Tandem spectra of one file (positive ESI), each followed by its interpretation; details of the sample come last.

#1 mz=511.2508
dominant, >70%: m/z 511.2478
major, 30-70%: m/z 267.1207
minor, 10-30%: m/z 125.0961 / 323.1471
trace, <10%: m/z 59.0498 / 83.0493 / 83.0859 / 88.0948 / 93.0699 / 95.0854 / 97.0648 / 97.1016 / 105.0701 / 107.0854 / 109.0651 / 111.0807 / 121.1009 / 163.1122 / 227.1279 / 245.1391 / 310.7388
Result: By mass alone: 125.0961 C8H13O+, 97.1016 C7H13+, 95.0854 C7H11+. Candidate ion formulas, none certain: C24H40NaO10+ (score 0.29, explains 90%). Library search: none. It comes off at 4.5 min.

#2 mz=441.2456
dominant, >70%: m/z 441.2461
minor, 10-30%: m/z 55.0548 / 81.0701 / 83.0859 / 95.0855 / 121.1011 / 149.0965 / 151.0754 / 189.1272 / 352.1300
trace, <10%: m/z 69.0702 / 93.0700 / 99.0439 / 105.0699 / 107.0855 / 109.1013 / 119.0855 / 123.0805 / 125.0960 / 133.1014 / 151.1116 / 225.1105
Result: By mass alone: 149.0965 C10H13O+, 95.0855 C7H11+, 83.0859 C6H11+. No confident formula. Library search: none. It comes off at 4.6 min.

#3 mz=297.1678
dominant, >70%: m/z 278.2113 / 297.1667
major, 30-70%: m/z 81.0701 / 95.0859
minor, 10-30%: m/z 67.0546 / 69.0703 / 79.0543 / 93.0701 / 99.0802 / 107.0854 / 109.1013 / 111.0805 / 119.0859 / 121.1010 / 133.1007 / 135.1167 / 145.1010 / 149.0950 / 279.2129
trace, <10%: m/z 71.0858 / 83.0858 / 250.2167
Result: By mass alone: 95.0859 C7H11+, 81.0701 C6H9+, 67.0546 C5H7+. No confident formula. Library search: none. It comes off at 4.5 min.

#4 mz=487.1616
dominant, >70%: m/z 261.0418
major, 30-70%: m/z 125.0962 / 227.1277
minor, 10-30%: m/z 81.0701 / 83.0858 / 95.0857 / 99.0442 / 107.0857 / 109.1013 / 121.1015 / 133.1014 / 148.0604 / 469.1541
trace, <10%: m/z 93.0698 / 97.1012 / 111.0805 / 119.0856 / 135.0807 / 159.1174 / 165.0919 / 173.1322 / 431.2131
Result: By mass alone: 125.0962 C8H13O+, 121.1015 C9H13+, 107.0857 C8H11+. Candidate ion formulas, none certain: C24H28N2O7P+ (score 0.23, explains 100%). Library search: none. It comes off at 4.6 min.

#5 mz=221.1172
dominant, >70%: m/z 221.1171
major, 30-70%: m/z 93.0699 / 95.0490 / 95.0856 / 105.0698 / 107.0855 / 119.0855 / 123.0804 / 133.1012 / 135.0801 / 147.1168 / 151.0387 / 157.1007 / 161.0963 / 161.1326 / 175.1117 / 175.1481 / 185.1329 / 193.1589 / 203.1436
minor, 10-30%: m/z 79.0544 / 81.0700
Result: Neutral losses: CH2O2 to 175.1117, C2H4O2 to 161.0963, CH2O2 + H2O to 157.1007, C2H2O3 to 147.1168. Composition C13H17O3+; not identified further. This scan alone may not settle the call. It comes off at 4.5 min.

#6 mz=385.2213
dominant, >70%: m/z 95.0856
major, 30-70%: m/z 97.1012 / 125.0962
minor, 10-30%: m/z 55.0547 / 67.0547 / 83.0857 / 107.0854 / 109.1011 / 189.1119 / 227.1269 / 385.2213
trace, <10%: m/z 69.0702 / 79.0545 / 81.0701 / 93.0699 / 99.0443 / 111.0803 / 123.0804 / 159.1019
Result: Ion formula probably C20H33O7+. This scan alone may not settle the call. It comes off at 4.6 min.

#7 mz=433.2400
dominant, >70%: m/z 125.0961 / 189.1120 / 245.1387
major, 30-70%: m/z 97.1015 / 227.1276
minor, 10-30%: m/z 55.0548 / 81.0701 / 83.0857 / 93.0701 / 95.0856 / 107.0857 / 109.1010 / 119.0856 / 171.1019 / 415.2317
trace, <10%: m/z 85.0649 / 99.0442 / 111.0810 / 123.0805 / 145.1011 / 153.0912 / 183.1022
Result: By mass alone: 125.0961 C8H13O+, 107.0857 C8H11+, 97.1015 C7H13+. No confident formula. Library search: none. It comes off at 4.6 min.

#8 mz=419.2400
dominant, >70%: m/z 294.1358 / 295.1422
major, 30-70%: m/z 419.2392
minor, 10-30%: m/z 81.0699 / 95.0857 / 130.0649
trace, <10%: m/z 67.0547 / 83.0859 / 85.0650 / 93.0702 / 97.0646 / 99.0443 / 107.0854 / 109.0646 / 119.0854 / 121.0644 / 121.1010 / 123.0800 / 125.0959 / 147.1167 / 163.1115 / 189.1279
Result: Ion formula probably C22H36NaO6+. This scan alone may not settle the call. Much of the strong signal is not assigned to this ion. It comes off at 4.7 min.

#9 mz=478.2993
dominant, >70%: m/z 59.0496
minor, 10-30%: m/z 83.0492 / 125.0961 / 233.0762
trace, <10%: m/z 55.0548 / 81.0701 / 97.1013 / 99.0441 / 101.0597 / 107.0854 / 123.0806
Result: Fragments: 83.0492 C5H7O+, 59.0496 C3H7O+. Likely formula C23H40O9 ([M+NH4]+, ion C23H44NO9+). It comes off at 4.6 min.

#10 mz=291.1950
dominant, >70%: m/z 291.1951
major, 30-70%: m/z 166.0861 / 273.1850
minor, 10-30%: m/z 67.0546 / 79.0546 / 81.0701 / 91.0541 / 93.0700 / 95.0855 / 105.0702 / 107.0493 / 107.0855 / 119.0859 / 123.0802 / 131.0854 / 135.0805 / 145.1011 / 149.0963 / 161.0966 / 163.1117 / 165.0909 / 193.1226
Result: Neutral losses: H2O to 273.1850. Assigned ions: 273.1850 C18H25O2+, 123.0802 C8H11O+, 107.0855 C8H11+, 95.0855 C7H11+. Composition C18H27O3+; not identified further. It comes off at 4.6 min.

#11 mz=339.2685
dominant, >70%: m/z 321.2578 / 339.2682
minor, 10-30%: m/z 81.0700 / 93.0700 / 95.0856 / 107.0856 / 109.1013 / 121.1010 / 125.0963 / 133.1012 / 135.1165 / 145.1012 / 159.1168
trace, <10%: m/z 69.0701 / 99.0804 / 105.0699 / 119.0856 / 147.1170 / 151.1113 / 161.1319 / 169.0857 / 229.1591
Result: Neutral losses: H2O to 321.2578. Ion formula probably C24H35O+. This scan alone may not settle the call. It comes off at 4.7 min.
Possible structures (probability): CC12CCC3C(CCC4CC(=C5C=CC=C5)CCC43C)C1CCC2O as [M+H]+, p=0.12; C=C1C(=CC=C2CCCC3(C)C(C(C)=O)CCC23)CC2(CC2)CC1C as [M+H]+, p=0.06; CCCCCC=CCC=CC1(C=CC2(C=CCCCC(=O)O)CC2)CC1 as [M+H-H2O]+, p=0.03; not listed, p=0.79

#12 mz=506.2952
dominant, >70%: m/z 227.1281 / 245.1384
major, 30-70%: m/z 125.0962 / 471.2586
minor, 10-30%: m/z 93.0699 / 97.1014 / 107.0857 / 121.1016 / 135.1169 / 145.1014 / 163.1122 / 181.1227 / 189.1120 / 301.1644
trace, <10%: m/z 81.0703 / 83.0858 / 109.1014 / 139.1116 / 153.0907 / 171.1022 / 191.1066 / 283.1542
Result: Neutral losses: H2O + NH3 to 471.2586. Ion formula probably C24H44NO10+. It comes off at 4.6 min.

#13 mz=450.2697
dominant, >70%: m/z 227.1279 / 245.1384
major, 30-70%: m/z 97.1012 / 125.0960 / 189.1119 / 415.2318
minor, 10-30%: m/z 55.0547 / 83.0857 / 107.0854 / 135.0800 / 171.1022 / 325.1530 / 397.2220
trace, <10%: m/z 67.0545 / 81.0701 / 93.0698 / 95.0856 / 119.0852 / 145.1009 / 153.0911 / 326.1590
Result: Ion formula probably C21H40NO9+. It comes off at 4.6 min.

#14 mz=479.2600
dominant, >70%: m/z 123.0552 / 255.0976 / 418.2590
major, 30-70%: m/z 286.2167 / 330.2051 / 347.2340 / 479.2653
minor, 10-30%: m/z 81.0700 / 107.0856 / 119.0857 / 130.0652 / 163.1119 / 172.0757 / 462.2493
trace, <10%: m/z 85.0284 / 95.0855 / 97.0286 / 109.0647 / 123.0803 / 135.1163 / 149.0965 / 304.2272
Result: By mass alone: 130.0652 C9H8N+, 123.0552 C6H7N2O+, 81.0700 C6H9+. Commonly read as 130.0652 (indole methylene), though other structures fit. No confident formula. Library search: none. It comes off at 4.7 min.

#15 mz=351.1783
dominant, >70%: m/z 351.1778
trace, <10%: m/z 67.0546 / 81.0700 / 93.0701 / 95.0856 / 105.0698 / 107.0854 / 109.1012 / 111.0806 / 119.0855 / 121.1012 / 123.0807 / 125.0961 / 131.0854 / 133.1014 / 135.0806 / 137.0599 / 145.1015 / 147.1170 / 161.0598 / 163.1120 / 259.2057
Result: By mass alone: 137.0599 C8H9O2+, 107.0854 C8H11+, 105.0698 C8H9+. No confident formula. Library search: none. It comes off at 4.5 min.

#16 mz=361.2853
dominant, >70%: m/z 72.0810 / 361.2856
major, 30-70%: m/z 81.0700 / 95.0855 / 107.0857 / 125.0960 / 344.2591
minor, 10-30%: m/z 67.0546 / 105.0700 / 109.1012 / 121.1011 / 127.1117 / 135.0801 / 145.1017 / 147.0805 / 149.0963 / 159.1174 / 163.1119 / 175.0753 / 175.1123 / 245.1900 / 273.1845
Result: Neutral losses: NH3 to 344.2591. Composition C22H37N2O2+; not identified further. This scan alone may not settle the call. It comes off at 4.6 min.

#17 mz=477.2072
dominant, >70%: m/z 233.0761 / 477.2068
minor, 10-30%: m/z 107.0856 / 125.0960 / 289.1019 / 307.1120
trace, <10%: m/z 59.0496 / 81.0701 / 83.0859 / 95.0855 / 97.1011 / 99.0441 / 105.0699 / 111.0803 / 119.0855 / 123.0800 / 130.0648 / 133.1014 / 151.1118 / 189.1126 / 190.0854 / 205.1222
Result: By mass alone: 125.0960 C8H13O+, 107.0856 C8H11+, 59.0496 C3H7O+. No confident formula. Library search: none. It comes off at 4.6 min.

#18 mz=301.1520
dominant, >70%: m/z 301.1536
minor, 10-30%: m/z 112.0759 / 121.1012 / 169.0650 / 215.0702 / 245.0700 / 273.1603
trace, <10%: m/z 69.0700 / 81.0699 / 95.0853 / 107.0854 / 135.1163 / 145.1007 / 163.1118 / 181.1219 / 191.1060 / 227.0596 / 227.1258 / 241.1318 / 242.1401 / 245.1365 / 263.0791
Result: Neutral losses: C2H4O2 to 241.1318. By mass alone: 163.1118 C11H15O+, 121.1012 C9H13+, 112.0759 C6H10NO+. No confident formula. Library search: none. It comes off at 4.6 min.

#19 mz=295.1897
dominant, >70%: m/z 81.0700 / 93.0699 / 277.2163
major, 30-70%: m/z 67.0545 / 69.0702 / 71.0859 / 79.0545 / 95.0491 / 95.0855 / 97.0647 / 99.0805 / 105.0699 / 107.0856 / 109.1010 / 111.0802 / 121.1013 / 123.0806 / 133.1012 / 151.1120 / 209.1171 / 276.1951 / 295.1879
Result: Likely formula C17H26O4 ([M+H]+, ion C17H27O4+). This scan alone may not settle the call. It comes off at 4.6 min.

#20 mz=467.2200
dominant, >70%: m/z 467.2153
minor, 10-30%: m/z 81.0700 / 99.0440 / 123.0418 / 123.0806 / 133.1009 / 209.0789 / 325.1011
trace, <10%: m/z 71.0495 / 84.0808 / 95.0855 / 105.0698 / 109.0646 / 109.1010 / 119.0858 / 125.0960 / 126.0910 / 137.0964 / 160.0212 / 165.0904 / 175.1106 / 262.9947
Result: By mass alone: 133.1009 C10H13+, 123.0806 C8H11O+, 99.0440 C5H7O2+. No confident formula. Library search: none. It comes off at 4.6 min.

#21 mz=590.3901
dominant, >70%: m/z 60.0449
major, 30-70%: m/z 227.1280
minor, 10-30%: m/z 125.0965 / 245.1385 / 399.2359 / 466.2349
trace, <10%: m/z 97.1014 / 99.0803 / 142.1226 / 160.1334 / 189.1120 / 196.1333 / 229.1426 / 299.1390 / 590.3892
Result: By mass alone: 160.1334 C8H18NO2+, 125.0965 C8H13O+, 60.0449 C2H6NO+. No confident formula. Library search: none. It comes off at 4.6 min.

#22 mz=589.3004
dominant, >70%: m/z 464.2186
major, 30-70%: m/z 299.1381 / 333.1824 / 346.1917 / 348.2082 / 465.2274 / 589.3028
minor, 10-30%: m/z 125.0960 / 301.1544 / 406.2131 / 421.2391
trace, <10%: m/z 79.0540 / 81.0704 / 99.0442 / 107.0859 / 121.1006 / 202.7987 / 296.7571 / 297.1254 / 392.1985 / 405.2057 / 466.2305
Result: Likely formula C33H40N4O6 ([M+H]+, ion C33H41N4O6+). Likely class: Tetrapyrroles and derivatives. It comes off at 4.7 min.
Possible structures for C33H40N4O6 [M+H]+ (probability): CC=C1C(=CC2=NC(=Cc3[nH]c(CC4NC(=O)C(CC)=C4C)c(C)c3CCC(=O)O)C(CCC(=O)O)=C2C)NC(=O)C1C (in silico), p=0.10; not listed, p=0.90

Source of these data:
Sample origin: Homo sapiens
Instrument: Q Exactive
Material: stool
Extract: ethanol-water (9:1)
Time: visit 1
Method: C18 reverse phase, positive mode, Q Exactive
Treatment: sleep restriction/sleep loss
Project: ONR Primary - Stool
Tags: metabolomics, GNPS, Humans, Sleep
